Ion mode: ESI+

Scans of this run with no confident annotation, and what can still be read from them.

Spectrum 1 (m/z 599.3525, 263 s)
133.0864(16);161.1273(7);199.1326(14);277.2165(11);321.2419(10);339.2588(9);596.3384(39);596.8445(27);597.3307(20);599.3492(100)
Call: No annotation.

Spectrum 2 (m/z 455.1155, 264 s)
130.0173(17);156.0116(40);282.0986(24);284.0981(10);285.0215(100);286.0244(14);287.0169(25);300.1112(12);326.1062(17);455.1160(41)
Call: Likely formula C19H23ClN4O5S ([M+H]+, ion C19H24ClN4O5S+).
Chance of each structure for C19H23ClN4O5S [M+H]+: O=C(O)CCCCCCCC(=O)Nc1ccc(S(=O)(=O)Nc2ccc(Cl)nn2)cc1 (in silico), p=0.18; none of these, p=0.82
Fragment ions: m/z 130.0173 C4H5ClN3+; m/z 156.0116 C6H6NO2S+; m/z 284.0981 C13H19ClN3S+; m/z 285.0215 C12H12ClNO3S+•; m/z 287.0169 C9H8ClN4O5+; m/z 300.1112 C13H19ClN3O3+; m/z 326.1062 C15H20NO5S+; m/z 455.1160 C19H24ClN4O5S+ (precursor)

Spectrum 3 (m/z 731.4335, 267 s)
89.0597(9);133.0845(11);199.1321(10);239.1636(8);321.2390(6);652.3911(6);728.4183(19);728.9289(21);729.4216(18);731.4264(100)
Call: Fragments with one fitting formula: 89.0597 C4H9O2+. Possible markers: 89.0597 (polyethylene glycol unit).

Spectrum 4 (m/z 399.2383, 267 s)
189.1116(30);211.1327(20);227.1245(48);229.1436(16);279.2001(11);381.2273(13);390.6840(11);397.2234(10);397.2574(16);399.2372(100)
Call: Ion formula probably C21H35O7+. A better scan would help confirm this.

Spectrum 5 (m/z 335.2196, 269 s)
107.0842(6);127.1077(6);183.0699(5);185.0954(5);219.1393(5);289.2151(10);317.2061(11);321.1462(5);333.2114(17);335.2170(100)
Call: Ion formula probably C18H32NaO4+. A better scan would help confirm this.

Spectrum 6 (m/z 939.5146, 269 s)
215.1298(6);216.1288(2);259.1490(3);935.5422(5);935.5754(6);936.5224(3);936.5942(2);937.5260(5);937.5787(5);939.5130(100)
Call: No confident match or formula.

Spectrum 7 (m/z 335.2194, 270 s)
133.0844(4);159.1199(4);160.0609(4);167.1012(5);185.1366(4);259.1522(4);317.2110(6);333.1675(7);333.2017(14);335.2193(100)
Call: Ion formula probably C18H32NaO4+. A better scan would help confirm this.

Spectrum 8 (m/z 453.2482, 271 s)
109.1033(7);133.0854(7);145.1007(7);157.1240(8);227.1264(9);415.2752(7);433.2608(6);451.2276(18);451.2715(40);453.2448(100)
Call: Fragments with one fitting formula: 145.1007 C11H13+.

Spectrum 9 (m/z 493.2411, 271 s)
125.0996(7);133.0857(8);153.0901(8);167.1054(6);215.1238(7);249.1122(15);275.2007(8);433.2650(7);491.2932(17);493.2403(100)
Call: Ion formula probably C24H38NaO9+. This ion alone may not settle the call.

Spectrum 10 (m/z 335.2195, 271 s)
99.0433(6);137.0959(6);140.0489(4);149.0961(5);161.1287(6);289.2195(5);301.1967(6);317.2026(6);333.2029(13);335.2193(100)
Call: Ion formula probably C18H32NaO4+. A better scan would help confirm this.

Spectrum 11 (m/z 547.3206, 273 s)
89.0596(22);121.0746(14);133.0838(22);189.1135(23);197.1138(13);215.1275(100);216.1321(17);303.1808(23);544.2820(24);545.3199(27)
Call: Fragments with one fitting formula: 89.0596 C4H9O2+. Possible markers: 89.0596 (polyethylene glycol unit).

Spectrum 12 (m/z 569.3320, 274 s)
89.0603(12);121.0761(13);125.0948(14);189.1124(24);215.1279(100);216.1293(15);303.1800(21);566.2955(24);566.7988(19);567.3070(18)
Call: Ion formula probably C30H49O10+. A better scan would help confirm this.
Fragment ions: m/z 89.0603 C4H9O2+; m/z 189.1124 C9H17O4+; m/z 215.1279 C11H19O4+; m/z 303.1800 C15H27O6+

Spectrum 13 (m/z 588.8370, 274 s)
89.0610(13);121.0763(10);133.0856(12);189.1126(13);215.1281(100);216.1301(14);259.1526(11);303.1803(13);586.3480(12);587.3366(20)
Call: Fragments with one fitting formula: 121.0763 C7H9N2+.

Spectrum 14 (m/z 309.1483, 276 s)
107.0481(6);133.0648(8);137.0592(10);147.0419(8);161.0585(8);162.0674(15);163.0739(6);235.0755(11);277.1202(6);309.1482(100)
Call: Composition C20H21O3+; not identified further. A better scan would help confirm this.

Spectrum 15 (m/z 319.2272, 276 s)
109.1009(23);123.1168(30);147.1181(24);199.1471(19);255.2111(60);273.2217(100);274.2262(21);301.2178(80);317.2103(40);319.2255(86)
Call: Likely formula C20H30O3 ([M+H]+, ion C20H31O3+).
Chance of each structure for C20H30O3 [M+H]+: Steviol, C=C1CC23CCC4C(C)(C(=O)O)CCCC4(C)C2CCC1(O)C3, p=0.18; 12-Hydroxyabietic acid, CC(C)C1=CC2=CCC3C(C)(C(=O)O)CCCC3(C)C2CC1O, p=0.04; C=CC1(C)C=C2CCC3C(C)(C(=O)O)CCCC3(C)C2CC1O, p=0.04; none of these, p=0.74
Fragment ions: m/z 109.1009 C8H13+; m/z 123.1168 C9H15+; m/z 199.1471 C15H19+; m/z 255.2111 C19H27+ loss of CH2O2 + H2O; m/z 273.2217 C19H29O+ loss of CH2O2; m/z 319.2255 C20H31O3+ (precursor)

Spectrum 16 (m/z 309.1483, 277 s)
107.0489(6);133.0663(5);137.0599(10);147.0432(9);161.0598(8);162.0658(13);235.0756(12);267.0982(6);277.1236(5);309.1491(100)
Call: Likely formula C20H20O3 ([M+H]+, ion C20H21O3+).
Fragment ions: m/z 107.0489 C7H7O+; m/z 137.0599 C8H9O2+; m/z 147.0432 C9H7O2+; m/z 161.0598 C10H9O2+; m/z 235.0756 C16H11O2+ loss of C4H10O; m/z 309.1491 C20H21O3+ (precursor)

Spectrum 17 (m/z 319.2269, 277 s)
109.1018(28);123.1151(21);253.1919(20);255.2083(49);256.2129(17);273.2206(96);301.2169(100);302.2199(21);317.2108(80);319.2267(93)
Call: Composition C20H31O3+; not identified further. A better scan would help confirm this.

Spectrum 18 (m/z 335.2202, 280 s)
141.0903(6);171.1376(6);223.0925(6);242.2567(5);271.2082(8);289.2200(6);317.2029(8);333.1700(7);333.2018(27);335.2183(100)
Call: Ion formula probably C18H32NaO4+. A better scan would help confirm this.

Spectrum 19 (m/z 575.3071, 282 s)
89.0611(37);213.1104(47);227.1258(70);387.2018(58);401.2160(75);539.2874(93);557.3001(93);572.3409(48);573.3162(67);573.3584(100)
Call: Ion formula probably C28H47O12+. A better scan would help confirm this.

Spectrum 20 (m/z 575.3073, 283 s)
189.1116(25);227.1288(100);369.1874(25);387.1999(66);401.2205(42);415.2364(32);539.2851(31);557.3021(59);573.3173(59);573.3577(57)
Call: Ion formula probably C28H47O12+. A better scan would help confirm this.

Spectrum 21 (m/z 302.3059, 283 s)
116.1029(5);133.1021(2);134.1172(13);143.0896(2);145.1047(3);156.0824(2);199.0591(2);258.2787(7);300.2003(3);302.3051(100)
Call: Ion formula probably C18H40NO2+. A better scan would help confirm this.

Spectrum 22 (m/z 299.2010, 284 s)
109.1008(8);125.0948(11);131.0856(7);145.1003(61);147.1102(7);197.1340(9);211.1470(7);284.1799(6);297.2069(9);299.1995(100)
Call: Ion formula probably C20H27O2+. A better scan would help confirm this.
Fragment ions: m/z 109.1008 C8H13+; m/z 131.0856 C10H11+; m/z 145.1003 C11H13+; m/z 211.1470 C16H19+ loss of C4H8O2; m/z 299.1995 C20H27O2+ (precursor)

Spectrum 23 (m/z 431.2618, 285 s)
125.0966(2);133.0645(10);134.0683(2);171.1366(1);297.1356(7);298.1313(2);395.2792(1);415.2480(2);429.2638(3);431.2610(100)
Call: Composition C20H40NaO8+; not identified further. This ion alone may not settle the call.

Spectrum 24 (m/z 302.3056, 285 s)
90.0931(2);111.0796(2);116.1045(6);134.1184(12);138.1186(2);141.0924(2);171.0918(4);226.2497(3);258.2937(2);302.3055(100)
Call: Ion formula probably C18H40NO2+.

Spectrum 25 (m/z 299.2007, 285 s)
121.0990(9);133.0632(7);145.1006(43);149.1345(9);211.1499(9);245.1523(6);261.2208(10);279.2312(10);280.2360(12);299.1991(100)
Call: Ion formula probably C20H27O2+.

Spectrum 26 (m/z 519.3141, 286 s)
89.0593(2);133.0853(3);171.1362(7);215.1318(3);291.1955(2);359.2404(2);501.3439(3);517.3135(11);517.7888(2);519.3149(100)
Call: Ion formula probably C24H48NaO10+. This ion alone may not settle the call.

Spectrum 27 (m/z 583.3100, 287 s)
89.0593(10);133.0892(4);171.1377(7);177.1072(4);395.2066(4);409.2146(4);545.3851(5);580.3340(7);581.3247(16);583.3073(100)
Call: Ion formula probably C28H48NaO11+. This ion alone may not settle the call.

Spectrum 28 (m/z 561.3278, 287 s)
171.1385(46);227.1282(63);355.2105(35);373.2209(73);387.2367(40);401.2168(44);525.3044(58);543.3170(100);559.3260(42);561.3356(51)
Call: Mass differences fit H2O to 543.3170.

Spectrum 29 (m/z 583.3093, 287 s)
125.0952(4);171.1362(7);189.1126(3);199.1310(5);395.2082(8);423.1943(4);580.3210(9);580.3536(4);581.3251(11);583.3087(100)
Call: Composition C28H48NaO11+; not identified further. This ion alone may not settle the call.

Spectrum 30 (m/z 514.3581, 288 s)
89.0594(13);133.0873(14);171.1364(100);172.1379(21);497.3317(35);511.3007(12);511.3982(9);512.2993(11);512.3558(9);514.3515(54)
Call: Mass differences fit NH3 to 497.3317. Fragments with one fitting formula: 89.0594 C4H9O2+.

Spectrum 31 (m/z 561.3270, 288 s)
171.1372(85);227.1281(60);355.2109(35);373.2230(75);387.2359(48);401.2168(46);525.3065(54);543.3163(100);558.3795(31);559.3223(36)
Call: Mass differences fit H2O to 543.3163, 2 H2O to 525.3065.

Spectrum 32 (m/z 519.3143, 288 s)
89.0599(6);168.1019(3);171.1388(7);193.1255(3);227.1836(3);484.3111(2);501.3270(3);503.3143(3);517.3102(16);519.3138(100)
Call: Ion formula probably C24H48NaO10+. This ion alone may not settle the call.

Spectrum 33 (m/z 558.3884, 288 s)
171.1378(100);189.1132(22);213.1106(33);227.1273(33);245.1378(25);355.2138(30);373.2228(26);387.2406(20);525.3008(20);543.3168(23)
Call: Fragments with one fitting formula: 171.1378 C10H19O2+.

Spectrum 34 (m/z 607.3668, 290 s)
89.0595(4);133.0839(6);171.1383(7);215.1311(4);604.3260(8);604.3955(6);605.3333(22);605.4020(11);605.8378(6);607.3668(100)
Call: Ion formula probably C28H56NaO12+. This ion alone may not settle the call.
